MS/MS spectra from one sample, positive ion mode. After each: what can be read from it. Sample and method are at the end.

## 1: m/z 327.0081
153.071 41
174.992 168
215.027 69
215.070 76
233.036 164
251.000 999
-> Best ion formula, uncertain: C9H19Cl3O4P+. It comes off at 0.5 min.

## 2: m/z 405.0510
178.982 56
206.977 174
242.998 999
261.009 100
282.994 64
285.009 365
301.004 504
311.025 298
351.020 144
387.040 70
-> Losses from the precursor: 3 H2O to 351.020, C6H10O5 to 242.998. Candidate ion formulas, none certain: C11H17O16+ (score 0.88, explains 98%). If C11H17O16+: fragment formulas: 387.040 C11H15O15+, 351.020 C11H11O13+, 311.025 C9H11O12+, 301.004 C7H9O13+, 285.009 C7H9O12+, 282.994 C7H7O12+, 261.009 C5H9O12+, 242.998 C5H7O11+, 206.977 C5H3O9+, 178.982 C4H3O8+. It comes off at 3.5 min.

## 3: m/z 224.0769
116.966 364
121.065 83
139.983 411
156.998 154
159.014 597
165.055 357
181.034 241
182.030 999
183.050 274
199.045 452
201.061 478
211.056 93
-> Losses from the precursor: C3H6 to 182.030. It comes off at 3.9 min.

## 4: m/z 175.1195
112.076 156
112.087 47 C5H10N3+ (CH5NO2 lost)
114.102 47 C5H12N3+ (CH3NO2 lost)
115.086 42 C5H11N2O+ (CH4N2O lost)
116.071 599 C5H10NO2+ (piece *CCCC(N)C(=O)O)
130.098 353 C5H12N3O+ (CH3NO lost)
157.108 648 C6H13N4O+ (H2O lost)
158.092 999 C6H12N3O2+ (NH3 lost)
-> [M+H]+ of C6H14N4O2, probably Arginine, NC(N)=NCCCC(N)C(=O)O. It comes off at 4.5 min.
Ranked candidates for C6H14N4O2 [M+H]+: Arginine, NC(N)=NCCCC(N)C(=O)O 0.87 | not listed 0.13

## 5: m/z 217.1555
113.071 52 C5H9N2O+ (C5H12O2 lost)
114.128 87 C7H16N+ (C3H5NO3 lost)
115.087 57 C5H11N2O+ (C5H10O2 lost)
126.091 203 C7H12NO+ (C3H9NO2 lost)
129.139 210 C7H17N2+ (C3H4O3 lost)
130.086 202 C6H12NO2+ (C4H9NO lost)
130.123 230 C7H16NO+ (C3H5NO2 lost)
155.070 101
157.097 172 C7H13N2O2+ (C3H8O lost)
158.081 81 C7H12NO3+ (C3H9N lost)
171.149 430 C9H19N2O+ (CH2O2 lost)
172.097 178 C8H14NO3+ (C2H7N lost)
175.144 999 C8H19N2O2+ (C2H2O lost)
199.144 938 C10H19N2O2+ (H2O lost)
200.103 268
-> C10H21N2O3+; most likely C10H20N2O3 as [M+H]+. No structure assigned. It comes off at 5.0 min.
Ranked candidates for C10H20N2O3 [M+H]+: N2-acetyl,N6,N6-dimethyllysine, CC(=O)NC(CCCCN(C)C)C(=O)O 0.20 | not listed 0.80

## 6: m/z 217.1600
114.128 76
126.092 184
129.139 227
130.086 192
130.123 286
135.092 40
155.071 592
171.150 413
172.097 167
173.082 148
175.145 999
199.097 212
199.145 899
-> Unknown. It comes off at 6.0 min.

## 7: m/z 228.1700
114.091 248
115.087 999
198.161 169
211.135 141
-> By mass alone: 115.087 C5H11N2O+. Candidate ion formulas, none certain: C11H22N3O2+ (score 0.44, explains 57%). It comes off at 6.9 min.

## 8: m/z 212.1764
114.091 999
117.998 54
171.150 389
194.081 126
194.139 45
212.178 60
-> Candidate ion formulas, none certain: C11H22N3O+ (score 0.28, explains 57%). It comes off at 7.3 min.

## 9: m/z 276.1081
126.055 138 C6H8NO2+ (C5H10O5 lost)
138.055 498 C7H8NO2+ (C4H10O5 lost)
168.066 393 C8H10NO3+ (C3H8O4 lost)
186.077 999 C8H12NO4+ (C3H6O3 lost)
-> [M+H-H2O]+ of C11H19NO8; probably N-Acetylmuramic Acid, CC(=O)NC1C(O)OC(CO)C(O)C1OC(C)C(=O)O or a near isomer. It comes off at 7.6 min.
Ranked candidates: N-Acetylmuramic Acid, CC(=O)NC1C(O)OC(CO)C(O)C1OC(C)C(=O)O as [M+H-H2O]+ 0.36 | CC(O)=NC1C2OCC(O2)C(O)C1OC(C)C(=O)O as [M+H]+ 0.13 | not listed 0.51

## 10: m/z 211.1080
140.071 163 C7H10NO2+ (C3H5NO lost)
152.071 999 C8H10NO2+ (C2H5NO lost)
179.118 112
193.098 51 C10H13N2O2+ (H2O lost)
-> Tentatively CC(=O)NCc1c(CO)cnc(C)c1O (C10H14N2O3, [M+H]+). It comes off at 8.0 min.
Ranked candidates for C10H14N2O3 [M+H]+: CC(=O)NCc1c(CO)cnc(C)c1O 0.52 | not listed 0.48

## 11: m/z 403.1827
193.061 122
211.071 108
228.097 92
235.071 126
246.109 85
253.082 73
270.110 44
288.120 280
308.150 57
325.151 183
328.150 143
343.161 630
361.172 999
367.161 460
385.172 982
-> Losses from the precursor: H2O to 385.172, 2 H2O to 367.161, C2H2O to 361.172, C2H4O2 to 343.161. Candidate ion formulas, none certain: C19H28N2NaO6+ (score 0.53, explains 96%); C16H27N4O8+ (score 0.31, explains 89%). Top candidate: [M+Na]+ of C19H28N2O6. If C19H28N2NaO6+: peaks explained: 385.172 C19H26N2NaO5+, 343.161 C17H24N2NaO4+, 328.150 C17H23NNaO4+, 325.151 C17H22N2NaO3+, 308.150 C16H22NO5+, 288.120 C14H19NNaO4+, 246.109 C12H17NNaO3+, 235.071 C11H11N2O4+, 228.097 C12H15NNaO2+. It comes off at 8.8 min.

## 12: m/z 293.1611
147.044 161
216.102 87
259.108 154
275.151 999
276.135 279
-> Losses from the precursor: NH3 to 276.135, H2O to 275.151. Candidate ion formulas, none certain: C14H21N4O3+ (score 0.89, explains 81%). Top candidate: [M+H]+ of C14H20N4O3. If C14H21N4O3+: fragments: 276.135 C14H18N3O3+, 275.151 C14H19N4O2+, 216.102 C13H14NO2+, 147.044 C9H7O2+. It comes off at 10.4 min.

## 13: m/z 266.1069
182.049 999 C6H8N5S+ (piece *Nc1nc(SC)nc2nc[nH]c12)
225.096 59
241.091 59
243.107 240
248.096 334 C11H14N5S+ (H2O lost)
-> [M+H]+ of C11H15N5OS, probably CSc1nc(NCC=C(C)CO)c2[nH]cnc2n1. It comes off at 12.4 min.
Ranked candidates for C11H15N5OS [M+H]+: CSc1nc(NCC=C(C)CO)c2[nH]cnc2n1 0.78 | not listed 0.22

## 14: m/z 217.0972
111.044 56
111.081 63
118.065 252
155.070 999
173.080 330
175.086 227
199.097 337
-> Best ion formula, uncertain: C12H13N2O2+. Some main peaks are unassigned, so the spectrum may be mixed. It comes off at 13.8 min.

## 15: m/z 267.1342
134.096 44 C9H12N+ (C4H7NO4 lost)
161.108 54 C10H13N2+ (C3H6O4 lost)
207.113 79 C11H15N2O2+ (C2H4O2 lost)
221.128 51 C12H17N2O2+ (CH2O2 lost)
226.098 44
239.139 999 C12H19N2O3+ (CO lost)
244.109 168
249.123 418 C13H17N2O3+ (H2O lost)
-> C13H19N2O4+; most likely C13H18N2O4 as [M+H]+. No structure assigned. It comes off at 14.0 min.

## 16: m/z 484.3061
338.175 147 C21H24NO3+ (C8H18O2 lost)
356.186 135 C21H26NO4+ (C8H16O lost)
374.197 308 C21H28NO5+ (C8H14 lost)
376.264 90 C26H34NO+ (C3H8O4 lost)
378.280 52 C26H36NO+ (C3H6O4 lost)
388.263 42 C27H34NO+ (C2H8O4 lost)
406.274 71 C27H36NO2+ (C2H6O3 lost)
414.227 59 C24H32NO5+ (C5H10 lost)
430.274 159 C29H36NO2+ (3 H2O lost)
448.285 455 C29H38NO3+ (2 H2O lost)
466.296 999 C29H40NO4+ (H2O lost)
-> C29H42NO5+; most likely C29H41NO5 as [M+H]+. No structure assigned. It comes off at 20.9 min.

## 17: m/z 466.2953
338.175 367 C21H24NO3+ (C8H16O lost)
340.191 209 C21H26NO3+ (C8H14O lost)
356.186 350 C21H26NO4+ (C8H14 lost)
376.263 188 C26H34NO+ (C3H6O3 lost)
378.206 46 C24H28NO3+ (C5H12O lost)
396.217 61 C24H30NO4+ (C5H10 lost)
430.274 168 C29H36NO2+ (2 H2O lost)
448.285 999 C29H38NO3+ (H2O lost)
-> C29H40NO4+; most likely C29H39NO4 as [M+H]+. No structure assigned. It comes off at 20.9 min.
Ranked candidates for C29H39NO4 [M+H]+: Heronamide A, CCCC=CC=CCC1CC(O)C2C3C(C)=CC4C=CC(O)C(O)C4C(C)=CC=CC3C(=O)N12 0.17 | Nivelactam B, CCCC=CC=CCC1CC(O)C(O)C2C(C)=CC3C=CC4OC4C3C(C)=CC=CC2C(=O)N1 0.05 | not listed 0.78

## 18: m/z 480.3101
338.175 59 C21H24NO3+ (C9H18O lost)
356.185 999 C21H26NO4+ (C9H16 lost)
366.242 41 C24H32NO2+ (C6H10O2 lost)
370.200 110 C22H28NO4+ (C8H14 lost)
384.253 52 C24H34NO3+ (C6H8O lost)
434.304 62 C29H40NO2+ (CH2O2 lost)
444.289 104 C30H38NO2+ (2 H2O lost)
452.315 64 C29H42NO3+ (CO lost)
462.299 434 C30H40NO3+ (H2O lost)
-> C30H42NO4+; most likely C30H41NO4 as [M+H]+. No structure assigned. It comes off at 24.4 min.

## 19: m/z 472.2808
322.214 106
380.219 107
392.219 241
428.254 78
444.288 97 C28H39NNaO2+ (CO lost)
454.271 999 C29H37NNaO2+ (H2O lost)
-> C29H39NNaO3+; most likely C29H39NO3 as [M+Na]+. No structure assigned. This ion alone may not settle the call. It comes off at 26.4 min.

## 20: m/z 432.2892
199.112 41 C14H15O+
223.148 49 C17H19+
228.139 46 C15H18NO+
233.133 98 C18H17+ (C11H21NO2 lost)
251.143 117 C18H19O+ (C11H19NO lost)
261.128 67 C19H17O+ (C10H21NO lost)
279.138 415 C19H19O2+ (C10H19N lost)
293.154 166 C20H21O2+ (C9H17N lost)
304.170 99 C21H22NO+ (C8H16O lost)
310.217 57 C21H28NO+ (C8H10O lost)
312.233 107 C21H30NO+ (C8H8O lost)
322.180 999 C21H24NO2+ (C8H14 lost)
324.196 62 C21H26NO2+ (C8H12 lost)
334.216 70 C23H28NO+ (C6H10O lost)
338.248 69 C23H32NO+ (C6H6O lost)
344.201 57 C24H26NO+ (C5H12O lost)
362.212 799 C24H28NO2+ (C5H10 lost)
362.249 148 C25H32NO+ (C4H6O lost)
364.264 175 C25H34NO+ (C4H4O lost)
387.269 62 C28H35O+ (CH3NO lost)
404.295 295 C28H38NO+ (CO lost)
414.280 530 C29H36NO+ (H2O lost)
-> C29H38NO2+; most likely C29H37NO2 as [M+H]+. No structure assigned. It comes off at 29.0 min.

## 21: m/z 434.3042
296.201 49 C20H26NO+ (C9H14O lost)
306.186 64 C21H24NO+ (C8H16O lost)
324.196 313 C21H26NO2+ (C8H14 lost)
336.233 120 C23H30NO+ (C6H10O lost)
338.248 75 C23H32NO+ (C6H8O lost)
346.216 42 C24H28NO+ (C5H12O lost)
364.227 225 C24H30NO2+ (C5H10 lost)
364.264 52 C25H34NO+ (C4H6O lost)
388.300 49 C28H38N+ (CH2O2 lost)
390.279 51 C27H36NO+ (C2H4O lost)
406.311 185 C28H40NO+ (CO lost)
416.295 999 C29H38NO+ (H2O lost)
-> C29H40NO2+; most likely C29H39NO2 as [M+H]+. No structure assigned. It comes off at 29.2 min.

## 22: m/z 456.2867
228.137 201
278.152 79
292.168 111
294.184 150
304.169 50
306.183 63
320.199 197
321.208 79
322.214 228
334.180 109
334.217 133 C23H28NO+ (C6H11NaO lost)
346.216 89 C24H28NO+ (C5H11NaO lost)
347.224 84
362.210 173
364.225 571
372.232 66 C26H30NO+ (C3H9NaO lost)
376.225 999
388.225 98 C24H31NNaO2+ (C5H8 lost)
398.247 71
400.261 51
412.263 212
438.277 274 C29H37NNaO+ (H2O lost)
-> C29H39NNaO2+; most likely C29H39NO2 as [M+Na]+. No structure assigned. This ion alone may not settle the call. It comes off at 29.3 min.

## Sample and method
Source: Actinomycetes
Extract: dichloromethane/methanol
Project: T ISH SEVEN STRAIN MODELLING
Accession: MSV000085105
